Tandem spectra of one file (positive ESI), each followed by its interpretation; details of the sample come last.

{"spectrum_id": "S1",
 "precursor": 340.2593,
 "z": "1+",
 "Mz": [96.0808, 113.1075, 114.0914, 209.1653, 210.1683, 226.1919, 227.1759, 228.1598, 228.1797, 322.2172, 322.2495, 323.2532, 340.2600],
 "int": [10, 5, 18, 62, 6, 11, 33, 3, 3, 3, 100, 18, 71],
 "ann": ["C6H10N+", "C6H13N2+", "C6H12NO+", "C12H21N2O+", "", "C12H24N3O+", "C12H23N2O2+", "", "", "", "C18H32N3O2+ (loss of H2O)", "", "C18H34N3O3+ precursor"]}
Annotation: [M+H]+ of C18H33N3O3, probably O=C1CCCCCNC(=O)CCCCCNC(=O)CCCCCN1. Likely class: Lactams. Retention time: 4.7 min.
Structure candidates for C18H33N3O3 [M+H]+, most likely first: O=C1CCCCCNC(=O)CCCCCNC(=O)CCCCCN1, p=75% | not listed, p=25%

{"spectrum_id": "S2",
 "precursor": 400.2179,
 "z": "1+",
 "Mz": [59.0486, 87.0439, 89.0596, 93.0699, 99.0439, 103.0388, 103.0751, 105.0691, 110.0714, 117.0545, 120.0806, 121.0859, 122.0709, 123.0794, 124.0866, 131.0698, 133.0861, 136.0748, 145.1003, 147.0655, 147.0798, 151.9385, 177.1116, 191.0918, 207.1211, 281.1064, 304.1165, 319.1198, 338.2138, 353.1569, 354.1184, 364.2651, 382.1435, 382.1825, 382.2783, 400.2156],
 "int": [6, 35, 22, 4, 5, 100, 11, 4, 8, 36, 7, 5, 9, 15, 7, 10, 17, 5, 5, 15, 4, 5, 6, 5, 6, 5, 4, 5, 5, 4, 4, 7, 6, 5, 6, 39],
 "ann": ["C3H7O+", "C4H7O2+", "C4H9O2+", "", "C5H7O2+", "C4H7O3+", "C5H11O2+", "", "", "C5H9O3+", "", "C5H13O3+", "", "", "", "C6H11O3+", "C6H13O3+", "", "C11H13+", "C6H11O4+", "C10H11O+", "", "C8H17O4+", "C8H15O5+", "", "", "", "", "", "", "", "", "", "", "", "C16H34NO10+ precursor"]}
Annotation: Best ion formula, uncertain: C16H34NO10+. Retention time: 4.8 min.
Structure candidates for C16H30O10 [M+NH4]+, most likely first: COC(=O)CCOCCOCCOCCOCCOCCOCC(=O)O, p=22% | COC(=O)COCCOCCOCCOCCOCCOCC(=O)OC, p=6% | O=C(O)CCOCCOCCOCCOCCOCCOCCC(=O)O, p=5% | not listed, p=67%

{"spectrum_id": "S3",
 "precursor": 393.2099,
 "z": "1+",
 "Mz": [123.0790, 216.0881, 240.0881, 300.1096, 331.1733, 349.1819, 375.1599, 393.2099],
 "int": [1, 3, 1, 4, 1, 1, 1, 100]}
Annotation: Best ion formula, uncertain: C16H34NaO9+. A better scan would help confirm this. Retention time: 5.0 min.

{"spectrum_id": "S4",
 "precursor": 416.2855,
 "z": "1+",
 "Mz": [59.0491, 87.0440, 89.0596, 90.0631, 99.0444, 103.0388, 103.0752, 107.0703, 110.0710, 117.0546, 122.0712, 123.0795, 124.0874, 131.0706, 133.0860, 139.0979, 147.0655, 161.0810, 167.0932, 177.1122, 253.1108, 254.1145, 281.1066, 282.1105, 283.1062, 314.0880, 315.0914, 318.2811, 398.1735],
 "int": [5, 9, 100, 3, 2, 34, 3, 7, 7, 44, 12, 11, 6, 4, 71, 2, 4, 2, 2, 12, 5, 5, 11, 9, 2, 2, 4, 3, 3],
 "ann": ["C3H7O+", "C4H7O2+", "C4H9O2+", "", "", "C4H7O3+", "", "C4H11O3+", "", "C5H9O3+", "", "C8H11O+", "", "", "C6H13O3+", "", "", "", "", "C8H17O4+", "", "", "", "", "", "", "", "", ""]}
Annotation: C18H42NO9+; most likely C18H38O9 as [M+NH4]+. No structure assigned. Retention time: 5.0 min.
Structure candidates for C18H38O9 [M+NH4]+, most likely first: OCCOCCOCCOCCCCOCCOCCOCCOCCO, p=7% | OCCOCCOCCOCCCOCCCOCCOCCOCCO, p=3% | not listed, p=90%

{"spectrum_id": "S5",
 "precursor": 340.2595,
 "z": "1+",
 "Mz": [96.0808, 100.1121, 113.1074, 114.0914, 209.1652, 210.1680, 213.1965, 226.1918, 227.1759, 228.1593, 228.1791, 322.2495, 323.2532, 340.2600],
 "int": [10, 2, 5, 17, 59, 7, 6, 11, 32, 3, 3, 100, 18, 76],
 "ann": ["C6H10N+", "", "C6H13N2+", "C6H12NO+", "C12H21N2O+", "", "C12H25N2O+", "C12H24N3O+", "C12H23N2O2+", "", "", "C18H32N3O2+ (loss of H2O)", "", "C18H34N3O3+ precursor"]}
Annotation: [M+H]+ of C18H33N3O3, probably O=C1CCCCCNC(=O)CCCCCNC(=O)CCCCCN1. Retention time: 5.1 min.
Structure candidates for C18H33N3O3 [M+H]+, most likely first: O=C1CCCCCNC(=O)CCCCCNC(=O)CCCCCN1, p=75% | not listed, p=25%

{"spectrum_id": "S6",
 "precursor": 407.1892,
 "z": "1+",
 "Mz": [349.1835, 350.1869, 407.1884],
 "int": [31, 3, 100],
 "ann": ["C14H30NaO8+ (loss of C2H2O2)", "", "C16H32NaO10+ precursor"]}
Annotation: Best ion formula, uncertain: C16H32NaO10+. A better scan would help confirm this. Retention time: 5.2 min.

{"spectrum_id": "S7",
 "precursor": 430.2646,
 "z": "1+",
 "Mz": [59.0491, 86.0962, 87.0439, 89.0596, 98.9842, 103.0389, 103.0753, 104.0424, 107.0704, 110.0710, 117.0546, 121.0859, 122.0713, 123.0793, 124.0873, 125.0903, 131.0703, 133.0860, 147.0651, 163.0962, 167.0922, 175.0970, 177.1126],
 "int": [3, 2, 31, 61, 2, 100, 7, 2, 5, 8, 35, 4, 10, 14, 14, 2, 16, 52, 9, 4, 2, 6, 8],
 "ann": ["", "", "C4H7O2+", "C4H9O2+", "", "C4H7O3+", "C5H11O2+", "", "C4H11O3+", "", "C5H9O3+", "", "", "", "", "", "C6H11O3+", "C6H13O3+", "C6H11O4+", "C7H15O4+", "", "C8H15O4+", "C8H17O4+"]}
Annotation: Tentatively CCOC(=O)COCCOCCOCCOCCOCCOCCOCCO (C18H36O10, [M+NH4]+). Retention time: 5.2 min.
Structure candidates for C18H36O10 [M+NH4]+, most likely first: CCOC(=O)COCCOCCOCCOCCOCCOCCOCCO, p=67% | COC(=O)CCOCCOCCOCCOCCOCCOCCOCCO, p=5% | not listed, p=28%

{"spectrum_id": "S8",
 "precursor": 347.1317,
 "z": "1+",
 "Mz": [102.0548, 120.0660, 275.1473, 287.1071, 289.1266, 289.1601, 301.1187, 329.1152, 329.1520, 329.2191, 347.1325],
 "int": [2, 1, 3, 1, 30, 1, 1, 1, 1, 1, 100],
 "ann": ["", "", "C11H24NaO6+ (loss of C2O3)", "", "C11H22NaO7+ (loss of C2H2O2)", "", "", "", "", "", "C13H24NaO9+ precursor"]}
Annotation: Best ion formula, uncertain: C13H24NaO9+. Retention time: 5.4 min.
Structure candidates for C13H24O9 [M+Na]+, most likely first: COC(=O)COCCOCCOCCOCCOCC(=O)O, p=46% | not listed, p=54%

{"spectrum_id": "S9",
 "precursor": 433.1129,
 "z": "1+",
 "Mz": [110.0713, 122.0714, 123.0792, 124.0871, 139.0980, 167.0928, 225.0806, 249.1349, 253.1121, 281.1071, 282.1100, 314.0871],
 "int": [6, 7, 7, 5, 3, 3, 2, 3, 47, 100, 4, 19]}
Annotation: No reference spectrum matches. Formula candidates: C14H21N6O8S+ (score 0.10, explains 98%). Low-mass fragments fit 124.0871 C6H10N3+, 122.0714 C6H8N3+, 110.0713 C5H8N3+. Retention time: 5.4 min.

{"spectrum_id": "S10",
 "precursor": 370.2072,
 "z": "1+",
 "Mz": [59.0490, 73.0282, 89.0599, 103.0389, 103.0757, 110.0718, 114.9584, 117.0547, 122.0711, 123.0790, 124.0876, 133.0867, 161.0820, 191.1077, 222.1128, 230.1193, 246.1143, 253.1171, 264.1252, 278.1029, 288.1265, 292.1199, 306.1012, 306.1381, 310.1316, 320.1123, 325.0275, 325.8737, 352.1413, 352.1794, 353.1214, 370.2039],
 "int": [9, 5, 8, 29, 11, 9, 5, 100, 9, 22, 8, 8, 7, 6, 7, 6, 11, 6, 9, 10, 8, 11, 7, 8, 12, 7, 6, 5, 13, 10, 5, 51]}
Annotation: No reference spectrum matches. Formula candidates: C15H32NO9+ (score 0.17, explains 34%). Low-mass fragments fit 161.0820 C8H9N4+, 122.0711 C6H8N3+, 117.0547 C5H9O3+, 110.0718 C5H8N3+, 103.0757 C5H11O2+, 103.0389 C4H7O3+, 89.0599 C4H9O2+, 73.0282 C3H5O2+, 59.0490 C3H7O+. Retention time: 5.4 min.

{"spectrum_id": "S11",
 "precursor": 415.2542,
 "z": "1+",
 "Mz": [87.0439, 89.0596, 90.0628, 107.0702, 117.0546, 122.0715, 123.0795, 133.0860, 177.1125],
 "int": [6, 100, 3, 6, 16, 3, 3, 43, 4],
 "ann": ["C4H7O2+", "C4H9O2+ (piece *CCOCCO)", "", "C4H11O3+ (piece *OCCOCCO)", "C5H9O3+", "", "", "C6H13O3+ (piece *CCOCCOCCO)", "C8H17O4+ (piece *CCOCCOCCOCCO)"]}
Annotation: [M+H]+ of C18H38O10, probably Nonaethylene glycol, OCCOCCOCCOCCOCCOCCOCCOCCOCCO. Retention time: 5.6 min.
Structure candidates for C18H38O10 [M+H]+, most likely first: Nonaethylene glycol, OCCOCCOCCOCCOCCOCCOCCOCCOCCO, p=81% | not listed, p=19%

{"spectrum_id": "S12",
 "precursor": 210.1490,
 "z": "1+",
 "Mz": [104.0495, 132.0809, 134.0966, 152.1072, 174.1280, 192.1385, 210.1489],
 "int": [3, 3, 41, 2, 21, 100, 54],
 "ann": ["", "", "C9H12N+ (loss of C3H8O2)", "", "C12H16N+ (loss of 2 H2O)", "C12H18NO+ (loss of H2O)", "C12H20NO2+ precursor"]}
Annotation: [M+H]+ of C12H19NO2, probably 1-[N-(2-hydroxypropyl)anilino]propan-2-ol, CC(O)CN(CC(C)O)c1ccccc1. Retention time: 5.8 min.
Structure candidates for C12H19NO2 [M+H]+, most likely first: 1-[N-(2-hydroxypropyl)anilino]propan-2-ol, CC(O)CN(CC(C)O)c1ccccc1, p=71% | 1-[2-(2-hydroxypropylamino)phenyl]propan-2-ol, CC(O)CNc1ccccc1CC(C)O, p=4% | not listed, p=25%

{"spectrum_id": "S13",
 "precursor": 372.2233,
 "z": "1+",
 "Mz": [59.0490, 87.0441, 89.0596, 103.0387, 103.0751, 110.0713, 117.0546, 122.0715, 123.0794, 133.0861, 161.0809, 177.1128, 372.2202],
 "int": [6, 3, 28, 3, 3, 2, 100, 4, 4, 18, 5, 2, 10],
 "ann": ["C3H7O+", "", "C4H9O2+ (piece *CCOCCO)", "", "", "", "C5H9O3+", "", "", "C6H13O3+ (piece *CCOCCOCCO)", "C7H13O4+", "", "C15H34NO9+ precursor"]}
Annotation: [M+NH4]+ of C15H30O9, probably COC(=O)COCCOCCOCCOCCOCCOCCO. Likely class: Carboxylic acids and derivatives. Retention time: 5.9 min.
Structure candidates for C15H30O9 [M+NH4]+, most likely first: COC(=O)COCCOCCOCCOCCOCCOCCO, p=72% | O=C(O)CCOCCOCCOCCOCCOCCOCCO, p=5% | not listed, p=23%

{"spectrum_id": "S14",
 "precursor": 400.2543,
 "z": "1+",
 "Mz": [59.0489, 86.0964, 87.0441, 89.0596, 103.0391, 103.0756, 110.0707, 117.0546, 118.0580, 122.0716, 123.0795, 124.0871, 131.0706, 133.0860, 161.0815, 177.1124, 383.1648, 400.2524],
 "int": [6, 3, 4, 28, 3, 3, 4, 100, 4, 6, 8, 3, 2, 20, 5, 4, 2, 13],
 "ann": ["C3H7O+", "", "", "C4H9O2+", "", "", "", "C5H9O3+", "", "", "C8H11O+", "", "", "C6H13O3+", "C7H13O4+", "", "", "C17H38NO9+ precursor"]}
Annotation: C17H38NO9+; most likely C17H34O9 as [M+NH4]+. No structure assigned. Retention time: 5.9 min.
Structure candidates for C17H34O9 [M+NH4]+, most likely first: CCOCCOCCOCCOCCOCCOCCOCC(=O)OC, p=50% | CCOC(=O)CCOCCOCCOCCOCCOCCOCCO, p=14% | not listed, p=36%

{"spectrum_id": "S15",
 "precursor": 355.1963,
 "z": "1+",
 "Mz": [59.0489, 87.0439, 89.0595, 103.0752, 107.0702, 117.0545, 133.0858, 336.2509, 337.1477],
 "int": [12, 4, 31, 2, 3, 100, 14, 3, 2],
 "ann": ["C3H7O+", "", "C4H9O2+", "", "", "C5H9O3+", "C6H13O3+", "", ""]}
Annotation: Tentatively COC(=O)COCCOCCOCCOCCOCCOCCO (C15H30O9, [M+H]+). Retention time: 5.9 min.
Structure candidates for C15H30O9 [M+H]+, most likely first: COC(=O)COCCOCCOCCOCCOCCOCCO, p=62% | not listed, p=38%

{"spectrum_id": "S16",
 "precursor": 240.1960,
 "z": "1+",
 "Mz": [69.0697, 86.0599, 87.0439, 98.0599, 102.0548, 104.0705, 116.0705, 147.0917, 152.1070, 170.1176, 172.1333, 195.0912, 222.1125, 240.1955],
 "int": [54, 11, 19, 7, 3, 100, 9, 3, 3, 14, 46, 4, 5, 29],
 "ann": ["C5H9+", "C4H8NO+", "C4H7O2+", "C5H8NO+", "", "C4H10NO2+", "C5H10NO2+", "", "", "C9H16NO2+ (loss of C5H10)", "C9H18NO2+ (loss of C5H8)", "", "", "C14H26NO2+ precursor"]}
Annotation: C14H26NO2+; most likely C14H25NO2 as [M+H]+. No structure assigned. Retention time: 5.9 min.
Structure candidates for C14H25NO2 [M+H]+, most likely first: CC(C)=CCN(CC=C(C)C)CCCC(=O)O (in silico), p=11% | not listed, p=89%

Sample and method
Source given for the study: environmental samples
Mass spectrometer: Q Exactive
Preparation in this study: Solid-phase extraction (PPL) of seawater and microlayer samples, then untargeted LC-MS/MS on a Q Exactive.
Material: total organic matter
Setting: seaspray mesocosm
Extract: solid-phase extraction (PPL)
Dataset: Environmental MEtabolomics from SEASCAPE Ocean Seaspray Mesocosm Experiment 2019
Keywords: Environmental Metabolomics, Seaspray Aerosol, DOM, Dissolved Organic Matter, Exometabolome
